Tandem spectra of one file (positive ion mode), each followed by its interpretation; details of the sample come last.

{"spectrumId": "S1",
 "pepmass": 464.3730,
 "ms2": {"74.0977": [0.54, "C4H12N+"], "207.0276": 0.06, "343.0159": 0.15, "429.0951": 0.02, "431.0928": 0.04, "447.1240": 0.09, "464.3713": [1.00, "C28H50NO4+ (precursor)"]}}
Interpretation: Ion formula probably C28H50NO4+. Class: Steroids and steroid derivatives. This scan alone may not settle the call. (p = 0.73). Elutes at 224 s.

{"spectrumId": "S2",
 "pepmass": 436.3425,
 "ms2": {"71.0861": [0.04, "C5H11+"], "149.0248": 0.47, "167.0340": [0.10, "C8H7O4+"], "261.1464": 0.04, "271.9313": 0.04, "271.9726": 0.10, "279.1613": [0.13, "C16H23O4+"], "391.2854": [0.67, "C24H39O4+ (loss of C2H7N)"], "419.3198": 0.05, "436.3418": [1.00, "C26H46NO4+ (precursor)"]}}
Interpretation: Ion formula probably C26H46NO4+. This scan alone may not settle the call. (p = 0.73). Elutes at 221 s.

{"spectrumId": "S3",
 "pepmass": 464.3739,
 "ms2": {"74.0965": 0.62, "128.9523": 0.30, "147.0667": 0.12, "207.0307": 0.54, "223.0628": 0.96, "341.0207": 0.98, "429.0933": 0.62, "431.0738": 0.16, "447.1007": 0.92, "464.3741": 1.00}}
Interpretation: Likely siloxane background ion. (p = 0.95). Elutes at 201 s.

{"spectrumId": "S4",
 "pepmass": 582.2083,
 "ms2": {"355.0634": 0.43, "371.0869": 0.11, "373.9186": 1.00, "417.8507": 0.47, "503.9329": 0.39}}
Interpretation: Likely siloxane background ion. This scan alone may not settle the call. (p = 0.90). Elutes at 181 s.

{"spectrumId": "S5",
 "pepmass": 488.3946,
 "ms2": {"57.0741": 0.03, "127.1123": [0.08, "C8H15O+"], "155.1425": 0.03, "299.2218": [0.19, "C17H31O4+"], "327.2537": [1.00, "C19H35O4+"], "355.2864": [0.09, "C21H39O4+"], "383.3182": 0.07, "488.3977": [0.43, "C27H54NO6+ (precursor)"]}}
Interpretation: Ion formula probably C27H54NO6+. Elutes at 308 s.

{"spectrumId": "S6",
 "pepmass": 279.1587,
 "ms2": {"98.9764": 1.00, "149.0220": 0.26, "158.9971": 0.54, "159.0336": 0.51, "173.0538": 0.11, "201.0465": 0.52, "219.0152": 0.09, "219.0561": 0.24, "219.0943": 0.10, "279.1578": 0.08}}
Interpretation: Likely calcium adduct ion: CaC10H27N2O4+. (p = 0.73). Elutes at 198 s.

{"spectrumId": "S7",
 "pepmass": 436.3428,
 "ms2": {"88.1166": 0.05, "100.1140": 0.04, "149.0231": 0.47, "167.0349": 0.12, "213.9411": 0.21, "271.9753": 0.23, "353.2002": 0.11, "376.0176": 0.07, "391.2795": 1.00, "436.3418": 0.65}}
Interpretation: The ion is C26H46NO4+. This scan alone may not settle the call. Elutes at 195 s.

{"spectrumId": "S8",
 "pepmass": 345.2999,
 "ms2": {"98.9848": 0.06, "181.0140": 0.21, "252.0043": 0.06, "253.2537": [0.22, "C17H33O+ (loss of C3H8O3)"], "262.9839": 0.10, "271.2626": [0.10, "C17H35O2+ (loss of C3H6O2)"], "327.2908": [1.00, "C20H39O3+ (loss of H2O)"], "328.0224": 0.08, "328.0820": 0.86, "345.3010": [0.30, "C20H41O4+ (precursor)"]}}
Interpretation: Likely formula C20H40O4 ([M+H]+, ion C20H41O4+). This scan alone may not settle the call. (p = 0.84). Elutes at 185 s.

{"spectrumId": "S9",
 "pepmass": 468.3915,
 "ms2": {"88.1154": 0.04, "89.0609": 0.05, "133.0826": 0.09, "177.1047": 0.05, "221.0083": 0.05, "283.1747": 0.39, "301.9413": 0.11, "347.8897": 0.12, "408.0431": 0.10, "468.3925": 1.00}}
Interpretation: The ion is C24H54NO7+. This scan alone may not settle the call. Elutes at 247 s.

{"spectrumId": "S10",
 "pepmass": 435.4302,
 "ms2": {"59.0591": 0.12, "84.0803": [0.16, "C5H10N+"], "88.1138": 0.04, "100.1121": [1.00, "C6H14N+"], "309.2036": 0.07, "352.2101": 0.29, "435.4358": [0.90, "C28H55N2O+ (precursor)"]}}
Interpretation: Ion formula probably C28H55N2O+. This scan alone may not settle the call. (p = 0.72). Elutes at 229 s.

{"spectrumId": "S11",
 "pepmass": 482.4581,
 "ms2": {"100.1174": 0.03, "133.0810": 0.10, "252.2688": [0.14, "C17H34N+"], "264.2657": 0.87, "282.2767": 0.10, "464.4458": [1.00, "C30H58NO2+ (loss of H2O)"], "465.3875": 0.04, "482.4611": [0.08, "C30H60NO3+ (precursor)"]}}
Interpretation: A weak lead: Cer 30:1;O2, C30H59NO3, [M+H]+. This scan alone may not settle the call. (p = 0.54). Elutes at 328 s.

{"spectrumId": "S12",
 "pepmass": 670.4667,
 "ms2": {"119.0858": [0.19, "C9H11+"], "267.2682": 0.03, "413.3280": [0.11, "C24H45O5+"], "515.3743": [0.09, "C32H51O5+"], "533.3862": [0.19, "C32H53O6+"], "653.4410": [1.00, "C40H61O7+ (loss of NH3)"], "670.4702": [0.62, "C40H64NO7+ (precursor)"]}}
Interpretation: Likely formula C40H60O7 ([M+NH4]+, ion C40H64NO7+). (p = 0.79). Elutes at 322 s.
Possible structures for C40H60O7 [M+NH4]+ (probability): 0.30 CCCCCCCCCCCCCCCCCC(=O)OCC(O)C1OC(c2ccc(C)cc2)OC2COC(c3ccc(C)cc3)OC21; 0.03 CCCCCCCCCCCCCCCCCC(=O)OCC(O)C1OC(c2ccc(C)c(C)c2)OC2COC(c3ccccc3)OC21 (in silico); 0.03 CCCCCCCCCCCCCCCC(=O)OCC(O)C1OC(c2ccc(CC)cc2)OC2COC(c3ccc(CC)cc3)OC21 (in silico); 0.64 none of these

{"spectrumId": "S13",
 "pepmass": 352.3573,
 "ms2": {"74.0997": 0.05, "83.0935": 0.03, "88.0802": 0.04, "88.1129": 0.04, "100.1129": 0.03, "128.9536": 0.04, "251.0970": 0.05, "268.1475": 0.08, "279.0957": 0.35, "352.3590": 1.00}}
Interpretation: Low-mass fragments fit 100.1129 C6H14N+, 88.1129 C5H14N+. Elutes at 308 s.

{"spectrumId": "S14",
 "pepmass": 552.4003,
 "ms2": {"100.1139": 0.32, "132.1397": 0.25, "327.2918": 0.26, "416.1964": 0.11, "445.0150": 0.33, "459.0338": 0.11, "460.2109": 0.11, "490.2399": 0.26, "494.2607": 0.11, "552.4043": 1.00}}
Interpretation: Ion formula probably C28H59NO7P+. This scan alone may not settle the call. Elutes at 194 s.

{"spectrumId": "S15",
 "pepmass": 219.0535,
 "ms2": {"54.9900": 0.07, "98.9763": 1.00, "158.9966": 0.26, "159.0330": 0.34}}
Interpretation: Likely metal adduct ion. (p = 0.60). Elutes at 162 s.

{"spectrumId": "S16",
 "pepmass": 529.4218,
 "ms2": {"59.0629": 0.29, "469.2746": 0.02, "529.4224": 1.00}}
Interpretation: The ion is C29H57N2O6+. Another ion of the same compound would help confirm this. Elutes at 305 s.

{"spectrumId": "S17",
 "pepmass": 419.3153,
 "ms2": {"57.0725": 0.03, "71.0875": 0.05, "85.1027": 0.03, "88.1112": 0.02, "127.1475": [0.05, "C9H19+"], "149.0235": [0.47, "C8H5O3+"], "192.9403": 0.04, "275.1641": [0.11, "C17H23O3+"], "293.1721": 0.05, "419.3148": [1.00, "C26H43O4+ (precursor)"]}}
Interpretation: Likely Diisononyl phthalate, CC(C)CCCCCCOC(=O)c1ccccc1C(=O)OCCCCCCC(C)C or a close isomer (C26H42O4, [M+H]+). Class: Benzene and substituted derivatives. (p = 0.76). Elutes at 291 s.
Possible structures for C26H42O4 [M+H]+ (probability): 0.76 Diisononyl phthalate, CC(C)CCCCCCOC(=O)c1ccccc1C(=O)OCCCCCCC(C)C; 0.08 Bis(3,5,5-trimethylhexyl) phthalate, CC(CCOC(=O)c1ccccc1C(=O)OCCC(C)CC(C)(C)C)CC(C)(C)C; 0.16 none of these

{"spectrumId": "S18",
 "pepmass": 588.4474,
 "ms2": {"155.1441": [0.04, "C10H19O+"], "171.1018": [0.06, "C9H15O3+"], "227.1279": [0.32, "C12H19O4+"], "371.2428": [0.14, "C20H35O6+"], "383.3175": [0.47, "C23H43O4+"], "399.2744": [0.89, "C22H39O6+"], "427.3049": [0.31, "C24H43O6+"], "553.4117": [0.81, "C32H57O7+ (loss of H2O + NH3)"], "571.4173": [0.04, "C32H59O8+ (loss of NH3)"], "588.4480": [1.00, "C32H62NO8+ (precursor)"]}}
Interpretation: Ion formula probably C32H62NO8+. Elutes at 207 s.

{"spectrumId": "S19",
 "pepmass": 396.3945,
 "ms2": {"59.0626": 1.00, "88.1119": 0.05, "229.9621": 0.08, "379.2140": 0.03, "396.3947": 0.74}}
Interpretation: Ion formula probably C24H50N3O+. Another ion of the same compound would help confirm this. Elutes at 266 s.

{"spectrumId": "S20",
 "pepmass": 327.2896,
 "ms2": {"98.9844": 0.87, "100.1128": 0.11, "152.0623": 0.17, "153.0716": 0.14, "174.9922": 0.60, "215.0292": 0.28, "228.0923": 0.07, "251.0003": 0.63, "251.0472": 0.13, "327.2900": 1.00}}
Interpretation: Low-mass fragments fit 100.1128 C6H14N+. Elutes at 193 s.

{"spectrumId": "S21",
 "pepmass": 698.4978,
 "ms2": {"119.0850": [0.18, "C9H11+"], "413.3303": 0.08, "681.4757": [1.00, "C42H65O7+ (loss of NH3)"], "698.5020": [0.76, "C42H68NO7+ (precursor)"]}}
Interpretation: Ion formula probably C42H68NO7+. (p = 0.58). Elutes at 365 s.
Possible structures for C42H64O7 [M+NH4]+ (probability): 0.14 CCCCCCCCCCCCCCCCCC(=O)OCC(O)C1OC(c2ccc(C)c(C)c2)OC2COC(c3ccc(C)c(C)c3)OC21; 0.86 none of these

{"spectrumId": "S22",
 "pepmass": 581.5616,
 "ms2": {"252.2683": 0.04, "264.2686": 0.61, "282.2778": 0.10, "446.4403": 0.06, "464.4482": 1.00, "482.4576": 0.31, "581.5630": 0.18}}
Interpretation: Candidate ion formulas, none certain: C36H73N2O3+ (89% of fragment height). If right, neutral C36H72N2O3, [M+H]+. If C36H73N2O3+: main product ions: 482.4576 C30H60NO3+, 464.4482 C30H58NO2+, 282.2778 C18H36NO+, 264.2686 C18H34N+. Elutes at 327 s.

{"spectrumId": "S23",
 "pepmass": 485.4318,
 "ms2": {"83.0855": [0.03, "C6H11+"], "100.1128": [0.37, "C6H14N+"], "236.9373": 0.03, "277.0278": 0.04, "364.8327": 0.03, "364.9891": 0.03, "398.2255": 0.02, "402.2166": 0.03, "425.1911": 0.03, "485.4324": [1.00, "C28H57N2O4+ (precursor)"]}}
Interpretation: Ion formula probably C28H57N2O4+. This scan alone may not settle the call. (p = 0.76). Elutes at 177 s.

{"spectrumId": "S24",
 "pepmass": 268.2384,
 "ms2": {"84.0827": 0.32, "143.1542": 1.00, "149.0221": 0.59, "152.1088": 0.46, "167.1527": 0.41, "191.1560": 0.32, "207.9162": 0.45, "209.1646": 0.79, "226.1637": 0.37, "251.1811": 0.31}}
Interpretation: Precursor loses C3H9N to 209.1646. Low-mass fragments fit 143.1542 C8H19N2+. Elutes at 162 s.

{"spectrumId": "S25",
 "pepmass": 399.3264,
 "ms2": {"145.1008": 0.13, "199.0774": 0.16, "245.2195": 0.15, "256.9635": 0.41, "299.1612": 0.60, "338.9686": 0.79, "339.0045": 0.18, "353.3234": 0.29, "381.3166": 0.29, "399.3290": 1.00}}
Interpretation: The ion is C27H43O2+. This scan alone may not settle the call. Elutes at 190 s.

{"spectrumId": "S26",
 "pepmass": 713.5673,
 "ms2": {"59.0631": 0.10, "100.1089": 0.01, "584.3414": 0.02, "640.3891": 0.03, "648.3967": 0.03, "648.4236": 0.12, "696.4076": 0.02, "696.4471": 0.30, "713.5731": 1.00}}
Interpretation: The ion is C40H77N2O8+. Another ion of the same compound would help confirm this. Elutes at 348 s.

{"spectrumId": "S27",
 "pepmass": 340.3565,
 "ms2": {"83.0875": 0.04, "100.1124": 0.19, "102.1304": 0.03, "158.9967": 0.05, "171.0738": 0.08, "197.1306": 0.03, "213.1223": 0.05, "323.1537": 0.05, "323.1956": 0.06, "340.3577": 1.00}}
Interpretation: Ion formula probably C22H46NO+. This scan alone may not settle the call. Elutes at 321 s.

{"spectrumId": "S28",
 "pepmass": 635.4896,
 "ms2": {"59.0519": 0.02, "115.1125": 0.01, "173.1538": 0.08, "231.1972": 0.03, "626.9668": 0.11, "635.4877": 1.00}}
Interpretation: Ion formula probably C34H70N2O6P+. The selected precursor is its M+2 isotope peak. Elutes at 237 s.

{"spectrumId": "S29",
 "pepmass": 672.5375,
 "ms2": {"227.1296": [0.19, "C12H19O4+"], "371.2498": 0.16, "399.2772": [0.10, "C22H39O6+"], "467.4089": [0.30, "C29H55O4+"], "483.3688": [0.42, "C28H51O6+"], "511.4025": [0.18, "C30H55O6+"], "559.0530": 0.04, "637.5056": [0.37, "C38H69O7+ (loss of H2O + NH3)"], "655.5015": 0.03, "672.5417": [1.00, "C38H74NO8+ (precursor)"]}}
Interpretation: Ion formula probably C38H74NO8+. Elutes at 347 s.

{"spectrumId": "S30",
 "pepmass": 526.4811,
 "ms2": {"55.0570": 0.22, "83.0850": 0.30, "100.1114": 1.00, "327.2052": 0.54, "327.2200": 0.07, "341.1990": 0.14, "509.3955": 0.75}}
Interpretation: Low-mass fragments fit 100.1114 C6H14N+, 83.0850 C6H11+. Elutes at 342 s.

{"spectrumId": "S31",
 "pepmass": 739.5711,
 "ms2": {"556.5072": 0.18, "680.5003": [0.31, "C37H72NNaO6P+ (loss of C3H9N)"], "739.5736": [1.00, "C40H81N2NaO6P+ (precursor)"]}}
Interpretation: Likely formula C40H81N2O6P ([M+Na]+, ion C40H81N2NaO6P+). Class: Sphingolipids. (p = 0.89). Elutes at 366 s.

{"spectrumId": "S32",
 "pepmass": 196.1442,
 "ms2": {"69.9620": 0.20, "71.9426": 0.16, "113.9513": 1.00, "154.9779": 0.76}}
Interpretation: Ion formula probably C10H18N3O+. Another ion of the same compound would help confirm this. Some main peaks are unassigned, so the spectrum may be mixed. Elutes at 169 s.

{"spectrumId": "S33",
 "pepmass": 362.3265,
 "ms2": {"57.0732": 0.03, "71.0874": 0.03, "95.0860": 0.04, "253.2535": [0.22, "C17H33O+"], "271.2647": [0.06, "C17H35O2+ (loss of C3H9NO2)"], "327.2906": [1.00, "C20H39O3+ (loss of H2O + NH3)"], "345.3007": [0.57, "C20H41O4+ (loss of NH3)"], "362.3280": [0.13, "C20H44NO4+ (precursor)"]}}
Interpretation: Likely the lipid MG 17:0 (C20H40O4, [M+NH4]+). (p = 0.83). Elutes at 185 s.

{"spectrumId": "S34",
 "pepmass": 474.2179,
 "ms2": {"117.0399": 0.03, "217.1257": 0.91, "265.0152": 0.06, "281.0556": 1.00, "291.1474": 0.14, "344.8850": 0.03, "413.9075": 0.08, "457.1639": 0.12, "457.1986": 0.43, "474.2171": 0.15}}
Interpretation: Likely siloxane background ion. (p = 0.95). Elutes at 165 s.

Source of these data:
This injection: run type: standard; method: reversed-phase LC-MS, positive mode, QTOF; material: lipid standards
Data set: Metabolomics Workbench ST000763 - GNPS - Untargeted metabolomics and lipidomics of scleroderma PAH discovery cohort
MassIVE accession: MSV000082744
